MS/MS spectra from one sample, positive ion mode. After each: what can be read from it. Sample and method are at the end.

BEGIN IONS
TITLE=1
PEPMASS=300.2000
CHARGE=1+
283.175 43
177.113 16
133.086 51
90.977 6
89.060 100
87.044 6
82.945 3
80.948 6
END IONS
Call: By mass alone: 89.060 C4H9O2+, 87.044 C4H7O2+. RT = 404 s

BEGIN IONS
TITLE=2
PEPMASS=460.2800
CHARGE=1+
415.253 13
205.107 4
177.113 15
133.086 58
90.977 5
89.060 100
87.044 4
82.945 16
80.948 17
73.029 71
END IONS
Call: Ranked ion formulas (unconfirmed): C21H44NNaO6P+ (71% of fragment height); C25H38N3O5+ (63% of fragment height). The first would be C21H44NO6P as [M+Na]+. Assuming C21H44NNaO6P+: main product ions: 87.044 C4H7O2+, 73.029 C3H5O2+. RT = 405 s

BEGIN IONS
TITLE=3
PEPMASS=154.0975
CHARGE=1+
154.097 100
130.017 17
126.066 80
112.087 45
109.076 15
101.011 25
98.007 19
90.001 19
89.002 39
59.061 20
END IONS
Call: Ion C7H12N3O+, likely [M+H]+ of C7H11N3O; structure open. RT = 408 s.
Chance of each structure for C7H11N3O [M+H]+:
  N-Acetylhistamine, CC(=O)NCCc1c[nH]cn1 (34%)
  other (66%)
Peaks:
  59.061 C2H7N2+ (C5H5NO lost)
  109.076 C6H9N2+ (CH3NO lost)
  112.087 C5H10N3+ (C2H2O lost)
  126.066 C5H8N3O+ (C2H4 lost)
  154.097 precursor

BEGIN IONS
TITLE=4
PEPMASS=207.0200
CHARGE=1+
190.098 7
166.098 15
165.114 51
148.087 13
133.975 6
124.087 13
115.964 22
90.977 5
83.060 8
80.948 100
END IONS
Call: Not annotated. RT = 410 s

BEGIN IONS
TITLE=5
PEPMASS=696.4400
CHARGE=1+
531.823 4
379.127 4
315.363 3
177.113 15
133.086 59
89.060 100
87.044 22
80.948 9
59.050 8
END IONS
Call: Likely HO-PEG15-OH, OCCOCCOCCOCCOCCOCCOCCOCCOCCOCCOCCOCCOCCOCCOCCO (C30H62O16, [M+NH4]+). Class: Organooxygen compounds. RT = 410 s.
Chance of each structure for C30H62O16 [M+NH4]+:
  HO-PEG15-OH, OCCOCCOCCOCCOCCOCCOCCOCCOCCOCCOCCOCCOCCOCCOCCO (88%)
  other (12%)
Peaks:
  59.050 C3H7O+
  87.044 C4H7O2+
  89.060 C4H9O2+
  177.113 C8H17O4+

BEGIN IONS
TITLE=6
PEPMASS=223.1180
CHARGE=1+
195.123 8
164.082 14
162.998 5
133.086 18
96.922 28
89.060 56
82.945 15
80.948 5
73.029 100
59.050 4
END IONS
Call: [M+H]+ of C9H18O6; best candidate, uncertain: 2-[2-[2-(2-hydroxyethoxy)ethoxy]ethoxy]ethyl formate, O=COCCOCCOCCOCCO. Class: Carboxylic acids and derivatives. RT = 410 s.
Chance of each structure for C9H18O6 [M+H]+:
  2-[2-[2-(2-hydroxyethoxy)ethoxy]ethoxy]ethyl formate, O=COCCOCCOCCOCCO (52%)
  other (48%)
Peaks:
  73.029 C3H5O2+
  89.060 C4H9O2+
  195.123 C8H19O5+ (CO lost)

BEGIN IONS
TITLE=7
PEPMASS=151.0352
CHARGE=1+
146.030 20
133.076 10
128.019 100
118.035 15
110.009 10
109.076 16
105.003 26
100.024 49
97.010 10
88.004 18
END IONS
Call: Probably not a sample metabolite as such: magnesium adduct ion, MgC5H7N2O2+. RT = 412 s

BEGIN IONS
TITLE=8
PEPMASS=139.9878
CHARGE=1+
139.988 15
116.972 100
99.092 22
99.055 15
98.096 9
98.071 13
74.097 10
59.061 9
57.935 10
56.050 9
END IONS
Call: Probably not a sample metabolite as such: nickel adduct ion, NiC4H6N2+. RT = 413 s

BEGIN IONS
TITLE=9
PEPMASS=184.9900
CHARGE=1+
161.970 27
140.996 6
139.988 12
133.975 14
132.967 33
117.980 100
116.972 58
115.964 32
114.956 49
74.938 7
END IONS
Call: Reads as inorganic or metal-containing ion. RT = 413 s

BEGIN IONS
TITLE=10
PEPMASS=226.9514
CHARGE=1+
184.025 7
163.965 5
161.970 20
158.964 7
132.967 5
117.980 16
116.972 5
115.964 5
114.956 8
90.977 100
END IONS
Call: Reads as inorganic or metal-containing ion. RT = 414 s

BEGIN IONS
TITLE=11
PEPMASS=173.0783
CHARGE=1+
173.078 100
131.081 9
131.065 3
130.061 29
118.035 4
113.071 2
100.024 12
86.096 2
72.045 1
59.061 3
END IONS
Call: Best ion formula, uncertain: C6H14NaO4+. Another ion of the same compound would help confirm this. RT = 414 s

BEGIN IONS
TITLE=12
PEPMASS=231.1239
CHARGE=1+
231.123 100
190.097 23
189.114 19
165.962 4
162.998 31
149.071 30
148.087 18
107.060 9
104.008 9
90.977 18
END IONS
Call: Best ion formula, uncertain: C12H15N4O+. This scan alone may not settle the call. RT = 417 s.
Peaks:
  107.060 C6H7N2+
  148.087 C8H10N3+ (C4H5NO lost)
  149.071 C8H9N2O+ (C4H6N2 lost)
  189.114 C10H13N4+ (C2H2O lost)
  190.097 C10H12N3O+ (C2H3N lost)
  231.123 precursor

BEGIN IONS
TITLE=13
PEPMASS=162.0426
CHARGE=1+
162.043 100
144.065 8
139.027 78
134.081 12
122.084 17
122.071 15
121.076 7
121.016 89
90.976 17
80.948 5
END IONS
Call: No confident match or formula. RT = 418 s

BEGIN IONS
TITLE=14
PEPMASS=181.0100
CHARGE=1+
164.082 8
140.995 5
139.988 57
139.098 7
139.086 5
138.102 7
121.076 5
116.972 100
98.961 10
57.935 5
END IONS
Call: Reads as inorganic or metal-containing ion. This scan alone may not settle the call. RT = 419 s

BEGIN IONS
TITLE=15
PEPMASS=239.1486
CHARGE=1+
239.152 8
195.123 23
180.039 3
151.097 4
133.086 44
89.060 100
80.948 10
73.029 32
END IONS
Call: Likely pentaethylene glycol, OCCOCCOCCOCCOCCO (C10H22O6, [M+H]+). Class: Organooxygen compounds. RT = 419 s.
Chance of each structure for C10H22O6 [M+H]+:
  pentaethylene glycol, OCCOCCOCCOCCOCCO (87%)
  other (13%)
Peaks:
  73.029 C3H5O2+
  89.060 C4H9O2+
  195.123 C8H19O5+ (C2H4O lost)

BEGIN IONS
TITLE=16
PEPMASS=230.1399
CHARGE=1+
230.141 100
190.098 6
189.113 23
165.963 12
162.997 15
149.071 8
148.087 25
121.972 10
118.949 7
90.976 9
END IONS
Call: Best ion formula, uncertain: C12H16N5+. This scan alone may not settle the call. RT = 420 s

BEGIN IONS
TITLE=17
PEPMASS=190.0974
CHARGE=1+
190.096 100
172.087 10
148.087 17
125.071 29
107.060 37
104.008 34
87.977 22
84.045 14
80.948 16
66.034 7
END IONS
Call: Best ion formula, uncertain: C10H12N3O+. RT = 421 s.
Chance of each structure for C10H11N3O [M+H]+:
  Cc1cc(C)n2c(=O)cc(C)nc2n1 (in silico) (11%)
  other (89%)
Peaks:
  66.034 C4H4N+
  84.045 C4H6NO+
  107.060 C6H7N2+ (C4H5NO lost)
  125.071 C6H9N2O+ (C4H3N lost)
  148.087 C8H10N3+ (C2H2O lost)
  172.087 C10H10N3+ (H2O lost)
  190.096 precursor

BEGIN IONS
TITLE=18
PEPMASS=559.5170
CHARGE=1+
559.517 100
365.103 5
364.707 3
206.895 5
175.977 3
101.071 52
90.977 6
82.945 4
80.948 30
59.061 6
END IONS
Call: Tentatively N-[2-(hexadecanoylamino)ethyl]hexadecanamide, CCCCCCCCCCCCCCCC(=O)NCCNC(=O)CCCCCCCCCCCCCCC or a related isomer (C34H68N2O2, [M+Na]+). Another ion of the same compound would help confirm this. RT = 421 s.
Peaks:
  59.061 C2H7N2+
  101.071 C4H9N2O+
  559.517 precursor

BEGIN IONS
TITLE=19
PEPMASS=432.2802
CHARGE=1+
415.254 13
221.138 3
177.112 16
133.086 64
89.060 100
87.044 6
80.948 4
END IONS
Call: Likely Nonaethylene glycol, OCCOCCOCCOCCOCCOCCOCCOCCOCCO (C18H38O10, [M+NH4]+). Class: Organooxygen compounds. RT = 422 s.
Chance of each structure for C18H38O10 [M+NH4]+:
  Nonaethylene glycol, OCCOCCOCCOCCOCCOCCOCCOCCOCCO (88%)
  other (12%)
Peaks:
  87.044 C4H7O2+
  89.060 C4H9O2+
  177.112 C8H17O4+
  415.254 C18H39O10+ (NH3 lost)

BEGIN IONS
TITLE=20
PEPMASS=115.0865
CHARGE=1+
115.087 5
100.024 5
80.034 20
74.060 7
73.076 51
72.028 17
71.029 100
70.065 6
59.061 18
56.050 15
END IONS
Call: Ion C5H11N2O+, likely [M+H]+ of C5H10N2O; structure open. Some main peaks are unassigned, so the spectrum may be mixed. RT = 422 s

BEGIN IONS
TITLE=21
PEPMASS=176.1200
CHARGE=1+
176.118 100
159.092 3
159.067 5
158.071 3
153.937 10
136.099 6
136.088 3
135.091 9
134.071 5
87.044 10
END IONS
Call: By mass alone: 159.092 C10H11N2+, 135.091 C8H11N2+, 134.071 C7H8N3+. RT = 423 s

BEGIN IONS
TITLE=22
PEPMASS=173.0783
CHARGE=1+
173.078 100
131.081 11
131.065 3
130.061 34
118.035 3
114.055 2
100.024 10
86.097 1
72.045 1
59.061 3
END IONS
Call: By mass alone: 131.081 C5H11N2O2+, 114.055 C5H8NO2+. RT = 425 s

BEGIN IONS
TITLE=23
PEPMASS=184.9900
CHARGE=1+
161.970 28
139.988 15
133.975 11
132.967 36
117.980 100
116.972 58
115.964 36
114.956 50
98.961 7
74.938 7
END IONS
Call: Reads as inorganic or metal-containing ion. RT = 425 s

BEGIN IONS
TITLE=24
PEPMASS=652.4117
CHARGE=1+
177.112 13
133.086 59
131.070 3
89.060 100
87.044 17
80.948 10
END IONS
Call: Likely HO-PEG14-OH, OCCOCCOCCOCCOCCOCCOCCOCCOCCOCCOCCOCCOCCOCCO (C28H58O15, [M+NH4]+). Class: Organooxygen compounds. RT = 427 s.
Chance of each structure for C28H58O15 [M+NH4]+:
  HO-PEG14-OH, OCCOCCOCCOCCOCCOCCOCCOCCOCCOCCOCCOCCOCCOCCO (85%)
  other (15%)
Peaks:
  87.044 C4H7O2+
  89.060 C4H9O2+
  177.112 C8H17O4+

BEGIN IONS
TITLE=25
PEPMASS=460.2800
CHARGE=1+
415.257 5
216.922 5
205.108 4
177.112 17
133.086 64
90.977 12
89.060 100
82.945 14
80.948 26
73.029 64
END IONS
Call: By mass alone: 89.060 C4H9O2+, 73.029 C3H5O2+. Ranked ion formulas (unconfirmed): C21H44NNaO6P+ (58% of fragment height); C25H38N3O5+ (61% of fragment height). The first would be C21H44NO6P as [M+Na]+. RT = 427 s

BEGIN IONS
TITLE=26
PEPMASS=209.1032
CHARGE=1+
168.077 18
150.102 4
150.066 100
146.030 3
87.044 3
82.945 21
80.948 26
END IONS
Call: Best ion formula, uncertain: C9H13N4O2+. RT = 427 s.
Peaks:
  150.066 C7H8N3O+ (C2H5NO lost)
  168.077 C7H10N3O2+ (C2H3N lost)

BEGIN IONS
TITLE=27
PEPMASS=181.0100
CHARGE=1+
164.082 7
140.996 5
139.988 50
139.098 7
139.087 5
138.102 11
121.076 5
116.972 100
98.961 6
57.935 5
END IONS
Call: Reads as inorganic or metal-containing ion. This scan alone may not settle the call. RT = 430 s

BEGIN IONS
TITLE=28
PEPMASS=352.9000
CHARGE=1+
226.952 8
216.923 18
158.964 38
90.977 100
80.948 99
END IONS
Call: Reads as inorganic or metal-containing ion. RT = 431 s

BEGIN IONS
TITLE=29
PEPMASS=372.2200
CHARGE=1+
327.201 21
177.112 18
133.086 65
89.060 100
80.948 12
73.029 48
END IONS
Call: By mass alone: 89.060 C4H9O2+, 73.029 C3H5O2+. Ranked ion formulas (unconfirmed): C19H34NO4S+ (67% of fragment height). The first would be C19H33NO4S as [M+H]+. RT = 432 s

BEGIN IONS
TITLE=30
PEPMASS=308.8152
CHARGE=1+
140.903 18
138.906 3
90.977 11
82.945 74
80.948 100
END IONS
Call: Reads as inorganic or metal-containing ion. RT = 432 s

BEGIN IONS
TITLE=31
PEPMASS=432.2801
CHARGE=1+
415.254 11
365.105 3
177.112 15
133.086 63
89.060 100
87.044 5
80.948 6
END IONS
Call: Likely Nonaethylene glycol, OCCOCCOCCOCCOCCOCCOCCOCCOCCO (C18H38O10, [M+NH4]+). RT = 433 s.
Chance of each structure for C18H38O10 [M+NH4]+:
  Nonaethylene glycol, OCCOCCOCCOCCOCCOCCOCCOCCOCCO (88%)
  other (12%)
Peaks:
  87.044 C4H7O2+
  89.060 C4H9O2+
  177.112 C8H17O4+
  415.254 C18H39O10+ (NH3 lost)

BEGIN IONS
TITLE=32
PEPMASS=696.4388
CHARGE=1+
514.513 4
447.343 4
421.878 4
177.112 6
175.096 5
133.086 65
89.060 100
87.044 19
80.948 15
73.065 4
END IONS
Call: Likely HO-PEG15-OH, OCCOCCOCCOCCOCCOCCOCCOCCOCCOCCOCCOCCOCCOCCOCCO (C30H62O16, [M+NH4]+). RT = 433 s.
Chance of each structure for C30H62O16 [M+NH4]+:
  HO-PEG15-OH, OCCOCCOCCOCCOCCOCCOCCOCCOCCOCCOCCOCCOCCOCCOCCO (87%)
  other (13%)
Peaks:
  73.065 C4H9O+
  87.044 C4H7O2+
  89.060 C4H9O2+
  175.096 C8H15O4+
  177.112 C8H17O4+

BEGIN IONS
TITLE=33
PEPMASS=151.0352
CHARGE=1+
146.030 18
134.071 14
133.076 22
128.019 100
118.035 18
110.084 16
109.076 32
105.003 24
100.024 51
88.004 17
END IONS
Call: Probably not a sample metabolite as such: magnesium adduct ion, MgC5H7N2O2+. RT = 434 s

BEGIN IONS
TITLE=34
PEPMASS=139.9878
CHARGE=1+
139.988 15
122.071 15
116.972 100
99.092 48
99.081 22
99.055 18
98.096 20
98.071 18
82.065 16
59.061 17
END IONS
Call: No annotation. RT = 435 s

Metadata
Source given for the study: environmental samples
Instrument: Q Exactive
Preparation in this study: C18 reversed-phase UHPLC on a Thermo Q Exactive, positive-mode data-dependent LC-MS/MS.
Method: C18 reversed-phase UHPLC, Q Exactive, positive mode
Dataset: EMP 500 Metabolomics
Repository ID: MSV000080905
